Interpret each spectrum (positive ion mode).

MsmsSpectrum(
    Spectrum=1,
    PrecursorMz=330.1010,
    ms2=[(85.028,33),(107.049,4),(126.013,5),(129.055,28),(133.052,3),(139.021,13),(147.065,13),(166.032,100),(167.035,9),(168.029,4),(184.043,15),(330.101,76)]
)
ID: Tentative composition C14H20NO6S+. Observed at 2.0 min.
Peak formulas, by exact mass: 85.028 = C4H5O2+; 107.049 = C7H7O+; 129.055 = C6H9O3+; 139.021 = C7H7OS+; 147.065 = C6H11O4+; 166.032 = C8H8NOS+; 184.043 = C8H10NO2S+; 330.101 = precursor

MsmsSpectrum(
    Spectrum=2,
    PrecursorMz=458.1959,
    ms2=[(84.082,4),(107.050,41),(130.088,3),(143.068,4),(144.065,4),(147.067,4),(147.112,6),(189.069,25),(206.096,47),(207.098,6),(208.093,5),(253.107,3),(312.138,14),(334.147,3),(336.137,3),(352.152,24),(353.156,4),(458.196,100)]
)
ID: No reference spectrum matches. Ranked ion formulas (unconfirmed): C20H32N3O7S+ (90% of fragment height). Precursor loses C6H10O4 to 312.138. Low-mass fragments fit 147.112 C6H15N2O2+, 144.065 C6H10NO3+, 107.050 C7H7O+, 84.082 C5H10N+. Observed at 2.0 min.

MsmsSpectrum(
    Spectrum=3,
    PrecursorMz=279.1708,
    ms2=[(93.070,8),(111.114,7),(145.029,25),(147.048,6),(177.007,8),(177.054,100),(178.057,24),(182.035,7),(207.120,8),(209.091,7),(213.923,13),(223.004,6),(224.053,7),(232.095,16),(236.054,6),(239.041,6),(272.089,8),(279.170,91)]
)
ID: Likely formula C15H22N2O3 ([M+H]+, ion C15H23N2O3+). Likely class: Cinnamic acids and derivatives. Observed at 2.1 min.
Peak formulas, by exact mass: 93.070 = C7H9+; 145.029 = C9H5O2+; 177.054 = C10H9O3+; 209.091 = C10H13N2O3+ (loss of C5H10); 279.170 = precursor
Possible structures for C15H22N2O3 [M+H]+ (probability): Feruloylcadaverine, COc1cc(C=CC(=O)NCCCCCN)ccc1O (39%); CNCCCCNC(=O)C=Cc1ccc(O)c(OC)c1 (in silico) (4%); not listed (57%)

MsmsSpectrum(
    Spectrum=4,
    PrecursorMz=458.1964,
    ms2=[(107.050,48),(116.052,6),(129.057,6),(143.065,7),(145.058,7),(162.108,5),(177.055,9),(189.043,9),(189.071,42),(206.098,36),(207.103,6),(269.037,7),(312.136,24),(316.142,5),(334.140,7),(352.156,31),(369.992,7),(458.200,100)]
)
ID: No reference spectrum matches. Ranked ion formulas (unconfirmed): C20H32N3O7S+ (82% of fragment height). Precursor loses C6H10O4 to 312.136. Low-mass fragments fit 107.050 C7H7O+. Observed at 1.9 min.

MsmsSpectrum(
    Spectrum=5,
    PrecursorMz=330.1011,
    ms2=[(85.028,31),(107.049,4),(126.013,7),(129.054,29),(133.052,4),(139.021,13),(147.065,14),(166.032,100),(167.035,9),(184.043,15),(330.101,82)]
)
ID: Tentative composition C14H20NO6S+. Observed at 2.0 min.
Peak formulas, by exact mass: 85.028 = C4H5O2+; 107.049 = C7H7O+; 129.054 = C6H9O3+; 139.021 = C7H7OS+; 147.065 = C6H11O4+; 166.032 = C8H8NOS+; 184.043 = C8H10NO2S+; 330.101 = precursor

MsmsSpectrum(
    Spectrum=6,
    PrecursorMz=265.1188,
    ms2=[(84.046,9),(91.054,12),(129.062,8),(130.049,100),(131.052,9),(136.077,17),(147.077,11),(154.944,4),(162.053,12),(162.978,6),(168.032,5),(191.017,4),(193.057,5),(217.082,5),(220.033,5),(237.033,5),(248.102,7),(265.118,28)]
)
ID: Tentatively Phenylacetylglutamine, NC(=O)CCC(NC(=O)Cc1ccccc1)C(=O)O (C13H16N2O4, [M+H]+). Likely class: Carboxylic acids and derivatives. Observed at 1.7 min.
Peak formulas, by exact mass: 91.054 = C7H7+; 130.049 = C5H8NO3+; 136.077 = C8H10NO+; 147.077 = C5H11N2O3+; 265.118 = precursor
Possible structures for C13H16N2O4 [M+H]+ (probability): Phenylacetylglutamine, NC(=O)CCC(NC(=O)Cc1ccccc1)C(=O)O (56%); not listed (44%)

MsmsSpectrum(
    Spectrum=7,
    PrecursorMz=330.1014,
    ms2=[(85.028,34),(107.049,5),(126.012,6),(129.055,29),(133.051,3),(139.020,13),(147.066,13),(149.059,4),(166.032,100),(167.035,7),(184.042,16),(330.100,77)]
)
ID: Tentative composition C14H20NO6S+. Observed at 2.0 min.
Peak formulas, by exact mass: 85.028 = C4H5O2+; 107.049 = C7H7O+; 129.055 = C6H9O3+; 147.066 = C6H11O4+; 166.032 = C8H8NOS+; 184.042 = C8H10NO2S+; 330.100 = precursor

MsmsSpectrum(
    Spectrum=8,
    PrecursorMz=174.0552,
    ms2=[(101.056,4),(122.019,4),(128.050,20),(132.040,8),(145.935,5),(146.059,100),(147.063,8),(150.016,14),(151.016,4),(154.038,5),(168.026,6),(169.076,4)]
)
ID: Composition C10H8NO2+; not identified further. A better scan would help confirm this. Observed at 2.2 min.

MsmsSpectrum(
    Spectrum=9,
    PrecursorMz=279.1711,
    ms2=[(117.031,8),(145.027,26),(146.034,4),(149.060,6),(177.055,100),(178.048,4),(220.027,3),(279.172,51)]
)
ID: Likely formula C15H22N2O3 ([M+H]+, ion C15H23N2O3+). A better scan would help confirm this. Observed at 2.1 min.
Peak formulas, by exact mass: 149.060 = C9H9O2+; 177.055 = C10H9O3+; 279.172 = precursor
Possible structures for C15H22N2O3 [M+H]+ (probability): Feruloylcadaverine, COc1cc(C=CC(=O)NCCCCCN)ccc1O (35%); COc1ccc(C=CC(=O)NCCCCCN)cc1O (in silico) (4%); not listed (61%)

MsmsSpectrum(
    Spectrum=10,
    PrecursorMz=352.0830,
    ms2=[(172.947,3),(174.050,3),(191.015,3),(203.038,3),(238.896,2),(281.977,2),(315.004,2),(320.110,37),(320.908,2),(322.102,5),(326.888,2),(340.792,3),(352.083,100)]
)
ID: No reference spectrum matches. No confident formula. Observed at 2.0 min.

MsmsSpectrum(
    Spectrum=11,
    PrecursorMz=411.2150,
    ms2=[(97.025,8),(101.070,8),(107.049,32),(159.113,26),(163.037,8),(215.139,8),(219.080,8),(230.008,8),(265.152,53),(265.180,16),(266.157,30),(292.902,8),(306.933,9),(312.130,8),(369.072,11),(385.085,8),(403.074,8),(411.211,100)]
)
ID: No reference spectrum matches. No confident formula. Low-mass fragments fit 101.070 C4H9N2O+. Observed at 2.1 min.

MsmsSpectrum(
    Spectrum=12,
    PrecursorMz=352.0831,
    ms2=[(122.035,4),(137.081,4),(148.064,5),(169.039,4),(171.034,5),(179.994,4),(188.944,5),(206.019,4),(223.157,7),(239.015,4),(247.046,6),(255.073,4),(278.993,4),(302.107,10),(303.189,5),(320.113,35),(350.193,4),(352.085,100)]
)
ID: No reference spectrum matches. No confident formula. Observed at 2.0 min.

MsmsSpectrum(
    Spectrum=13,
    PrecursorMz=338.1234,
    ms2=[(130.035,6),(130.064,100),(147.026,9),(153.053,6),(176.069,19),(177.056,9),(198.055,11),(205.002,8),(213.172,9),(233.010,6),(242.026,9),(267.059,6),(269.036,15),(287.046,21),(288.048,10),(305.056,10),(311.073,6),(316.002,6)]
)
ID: Tentative composition C16H20NO7+. A better scan would help confirm this. Observed at 1.9 min.

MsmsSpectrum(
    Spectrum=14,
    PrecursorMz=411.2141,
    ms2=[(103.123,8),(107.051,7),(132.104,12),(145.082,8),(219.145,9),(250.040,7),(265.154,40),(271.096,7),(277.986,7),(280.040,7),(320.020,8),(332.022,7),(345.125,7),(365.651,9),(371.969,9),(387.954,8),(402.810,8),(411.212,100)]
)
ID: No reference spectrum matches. No confident formula. Precursor loses C6H10O4 to 265.154. Low-mass fragments fit 103.123 C5H15N2+. Observed at 2.1 min.

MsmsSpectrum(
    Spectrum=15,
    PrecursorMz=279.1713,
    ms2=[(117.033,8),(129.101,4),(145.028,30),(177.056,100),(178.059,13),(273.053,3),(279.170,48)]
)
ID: [M+H]+ of C15H22N2O3, probably Feruloylcadaverine, COc1cc(C=CC(=O)NCCCCCN)ccc1O. Likely class: Cinnamic acids and derivatives. Observed at 2.2 min.
Peak formulas, by exact mass: 117.033 = C8H5O+; 145.028 = C9H5O2+; 177.056 = C10H9O3+ feruloyl acylium; 279.170 = precursor
Possible structures for C15H22N2O3 [M+H]+ (probability): Feruloylcadaverine, COc1cc(C=CC(=O)NCCCCCN)ccc1O (70%); not listed (30%)

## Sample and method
Organism or sample type: Homo sapiens
Acquired on: impact
Preparation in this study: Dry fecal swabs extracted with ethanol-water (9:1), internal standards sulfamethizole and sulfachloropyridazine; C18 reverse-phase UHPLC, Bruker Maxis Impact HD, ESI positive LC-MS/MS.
Material: feces
Method: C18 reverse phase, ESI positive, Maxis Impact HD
Clinical group: healthy
Extract: ethanol-water (9:1)
Time: day 18
Study: Malawi Legume Study
Tags: Stool, metabolomics
Repository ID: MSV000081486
